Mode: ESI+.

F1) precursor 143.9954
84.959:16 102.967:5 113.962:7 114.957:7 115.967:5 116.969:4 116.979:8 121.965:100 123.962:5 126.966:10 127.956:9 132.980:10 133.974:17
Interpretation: Likely inorganic or metal-containing ion. Eluted at 14.7 min.

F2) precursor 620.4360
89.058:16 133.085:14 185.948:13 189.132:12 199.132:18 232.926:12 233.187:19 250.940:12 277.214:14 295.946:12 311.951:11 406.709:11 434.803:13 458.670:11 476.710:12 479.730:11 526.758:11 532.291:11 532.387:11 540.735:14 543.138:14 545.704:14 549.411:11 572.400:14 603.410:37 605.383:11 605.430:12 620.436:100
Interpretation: Best ion formula, uncertain: C32H62NO10+. Much of the strong signal is not assigned to this ion. Eluted at 14.8 min.

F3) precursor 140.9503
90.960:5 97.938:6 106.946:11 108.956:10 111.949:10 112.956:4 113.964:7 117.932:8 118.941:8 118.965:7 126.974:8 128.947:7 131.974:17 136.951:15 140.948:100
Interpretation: Likely inorganic or metal-containing ion. This scan alone may not settle the call. Eluted at 14.8 min.

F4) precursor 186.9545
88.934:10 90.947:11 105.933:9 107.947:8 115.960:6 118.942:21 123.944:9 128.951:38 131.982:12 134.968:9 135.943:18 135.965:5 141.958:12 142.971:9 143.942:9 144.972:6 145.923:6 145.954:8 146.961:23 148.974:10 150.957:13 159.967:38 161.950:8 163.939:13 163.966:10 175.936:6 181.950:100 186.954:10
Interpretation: Likely inorganic or metal-containing ion. This scan alone may not settle the call. Eluted at 14.8 min.

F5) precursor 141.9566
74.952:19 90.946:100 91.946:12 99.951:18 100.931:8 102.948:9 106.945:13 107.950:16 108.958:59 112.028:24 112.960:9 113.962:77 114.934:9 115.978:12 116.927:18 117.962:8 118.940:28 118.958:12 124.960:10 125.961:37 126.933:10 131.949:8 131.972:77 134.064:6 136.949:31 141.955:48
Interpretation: Likely inorganic or metal-containing ion. Eluted at 14.9 min.

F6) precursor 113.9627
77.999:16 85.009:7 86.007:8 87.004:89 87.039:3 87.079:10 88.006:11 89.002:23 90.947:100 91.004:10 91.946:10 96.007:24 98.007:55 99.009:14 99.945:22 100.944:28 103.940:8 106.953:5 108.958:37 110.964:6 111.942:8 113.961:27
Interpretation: Likely iron adduct ion: FeC2H4NO+. This scan alone may not settle the call. Eluted at 15.0 min.

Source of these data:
Sample origin: Citrus sinensis
Mass spectrometer: maXis 4G
Material: leaf
Extract: ethanol (100%)
Study: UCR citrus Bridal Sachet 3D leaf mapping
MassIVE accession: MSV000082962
